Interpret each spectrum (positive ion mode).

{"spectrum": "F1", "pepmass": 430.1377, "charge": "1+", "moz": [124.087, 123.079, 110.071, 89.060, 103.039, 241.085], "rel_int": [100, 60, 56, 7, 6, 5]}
Small ions: 124.087 C6H10N3+, 110.071 C5H8N3+, 103.039 C4H7O3+, 89.060 C4H9O2+. Possible markers: 110.071 (histidine immonium). Candidate ion formulas, none certain: C22H21N3NaO5+, score 0.20. Retention time: 5.0 min.

{"spectrum": "F2", "pepmass": 795.4260, "charge": "1+", "moz": [230.114, 467.252, 354.168, 86.096, 439.257, 197.129, 566.320, 225.125, 377.860, 138.995, 86.101], "rel_int": [100, 50, 43, 37, 32, 24, 20, 19, 11, 8, 5], "assignment": ["", "C23H31N8O3+", "C17H20N7O2+", "C5H12N+", "", "", "", "", "", "", ""]}
Ion C36H59N8O12+, likely [M+H]+ of C36H58N8O12; structure open. Confidence 0.72. Retention time: 5.0 min.

{"spectrum": "F3", "pepmass": 488.2708, "charge": "1+", "moz": [73.028, 89.060, 133.086, 205.108, 177.113, 379.290, 107.950, 136.941], "rel_int": [100, 27, 21, 7, 7, 5, 5, 5], "assignment": ["C3H5O2+", "C4H9O2+", "C6H13O3+", "C9H17O5+", "", "", "", ""]}
Ion formula probably C20H42NO12+. Confidence 0.59. Retention time: 5.0 min.
Structure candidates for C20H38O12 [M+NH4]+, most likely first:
O=COCCOCCOCCOCCOCCOCCOCCOCCOCCOC=O (in silico) (0.12)
O=C(O)CCOCCOCCOCCOCCOCCOCCOCCOCCC(=O)O (0.07)
something else (0.81)

{"spectrum": "F4", "pepmass": 1025.5673, "charge": "1+", "moz": [827.430, 583.324, 781.462, 1025.569, 342.182, 427.271, 472.292, 455.267, 682.390, 217.133, 120.081, 653.399, 358.213, 245.132, 486.272, 555.331, 167.118, 810.404, 730.386, 355.161, 453.217, 576.411, 506.347, 126.055, 136.020], "rel_int": [100, 44, 32, 23, 21, 15, 12, 11, 11, 10, 8, 7, 7, 6, 6, 5, 5, 4, 4, 4, 4, 3, 3, 3, 2], "assignment": ["", "", "", "C50H77N10O13+ (precursor)", "C19H24N3O3+", "C24H35N4O3+", "", "", "", "C13H17N2O+", "C8H10N+", "", "C20H28N3O3+", "", "", "", "C9H15N2O+", "", "", "", "", "", "", "", ""]}
Ion formula probably C50H77N10O13+. Confidence 0.55. Retention time: 5.1 min.

{"spectrum": "F5", "pepmass": 688.1628, "charge": "1+", "moz": [224.056, 225.059, 137.023, 196.061, 206.045, 224.079, 138.026, 108.951], "rel_int": [100, 48, 24, 15, 9, 7, 5, 4], "assignment": ["C10H10NO5+", "", "C7H5O3+", "C9H10NO4+", "C10H8NO4+", "", "", ""]}
Tentatively apo-Enterobactin, O=C(NC(COC(=O)C(COC(=O)C(CO)NC(=O)c1cccc(O)c1O)NC(=O)c1cccc(O)c1O)C(=O)O)c1cccc(O)c1O (C30H29N3O16, [M+H]+). Class: Peptidomimetics. Confidence 0.68. Retention time: 5.2 min.
Structure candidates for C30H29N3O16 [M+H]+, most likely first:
apo-Enterobactin, O=C(NC(COC(=O)C(COC(=O)C(CO)NC(=O)c1cccc(O)c1O)NC(=O)c1cccc(O)c1O)C(=O)O)c1cccc(O)c1O (0.68)
O=C(NC(CO)C(=O)N(C(=O)c1cccc(O)c1O)C(CO)C(=O)N(C(=O)c1cccc(O)c1O)C(CO)C(=O)O)c1cccc(O)c1O (0.06)
O=C(NC(CO)C(=O)OCC(NC(=O)c1cccc(O)c1O)C(=O)OC(=O)C(CO)NC(=O)c1cccc(O)c1O)c1cccc(O)c1O (0.05)
something else (0.21)

{"spectrum": "F6", "pepmass": 218.2119, "charge": "1+", "moz": [218.212, 88.076, 70.065, 106.086, 57.070, 102.091, 200.201, 71.086, 58.065, 174.186, 62.060, 156.175, 86.060, 55.054], "rel_int": [100, 95, 57, 45, 37, 23, 15, 10, 3, 3, 2, 2, 1, 1], "assignment": ["C12H28NO2+ (precursor)", "C4H10NO+ loss of C8H18O", "C4H8N+ loss of C8H20O2", "C4H12NO2+ loss of C8H16", "C4H9+ loss of C8H19NO2", "C5H12NO+ loss of C7H16O", "C12H26NO+ loss of H2O", "C5H11+ loss of C7H17NO2", "", "", "", "", "", ""]}
Tentatively 2-[2-hydroxyethyl(octyl)amino]ethanol, CCCCCCCCN(CCO)CCO (C12H27NO2, [M+H]+). Confidence 0.60. Retention time: 5.3 min.
Structure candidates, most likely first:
2-[2-hydroxyethyl(octyl)amino]ethanol, CCCCCCCCN(CCO)CCO as [M+H]+ (0.60)
Dodecanoic acid, CCCCCCCCCCCC(=O)O as [M+NH4]+ (0.07)
something else (0.33)

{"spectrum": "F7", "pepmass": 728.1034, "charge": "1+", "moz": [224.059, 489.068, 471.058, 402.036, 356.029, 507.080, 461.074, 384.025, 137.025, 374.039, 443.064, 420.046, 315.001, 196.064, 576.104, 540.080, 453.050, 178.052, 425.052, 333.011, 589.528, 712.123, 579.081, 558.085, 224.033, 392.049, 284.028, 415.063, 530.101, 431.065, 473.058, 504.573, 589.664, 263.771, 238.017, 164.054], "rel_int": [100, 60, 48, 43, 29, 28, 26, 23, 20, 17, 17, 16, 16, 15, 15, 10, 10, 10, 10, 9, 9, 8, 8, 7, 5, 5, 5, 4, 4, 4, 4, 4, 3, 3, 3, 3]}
Candidate ion formulas, none certain: C20H31N3O24P+, score 0.29. Retention time: 5.3 min.

{"spectrum": "F8", "pepmass": 262.2381, "moz": [200.202, 88.076, 262.239, 102.091, 70.065, 57.070, 120.080, 218.866], "rel_int": [100, 73, 44, 43, 39, 18, 8, 6], "assignment": ["C12H26NO+ loss of C2H6O2", "C4H10NO+ loss of C10H22O2", "C14H32NO3+ (precursor)", "C5H12NO+ loss of C9H20O2", "C4H8N+ loss of C10H24O3", "C4H9+", "", ""]}
Tentatively 2-[2-(2-hydroxyethoxy)ethyl-octylamino]ethanol, CCCCCCCCN(CCO)CCOCCO (C14H31NO3, [M+H]+). Confidence 0.69. Retention time: 5.5 min.
Structure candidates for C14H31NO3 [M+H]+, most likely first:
2-[2-(2-hydroxyethoxy)ethyl-octylamino]ethanol, CCCCCCCCN(CCO)CCOCCO (0.69)
something else (0.31)

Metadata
Sample origin: Escherichia coli
Instrument: Orbitrap ID-X
Study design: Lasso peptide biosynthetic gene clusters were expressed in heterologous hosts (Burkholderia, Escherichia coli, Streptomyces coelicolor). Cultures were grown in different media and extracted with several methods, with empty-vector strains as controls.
This injection: medium: M9; extract: methanol pellet extraction; method: Orbitrap ID-X LC-MS/MS
Dataset: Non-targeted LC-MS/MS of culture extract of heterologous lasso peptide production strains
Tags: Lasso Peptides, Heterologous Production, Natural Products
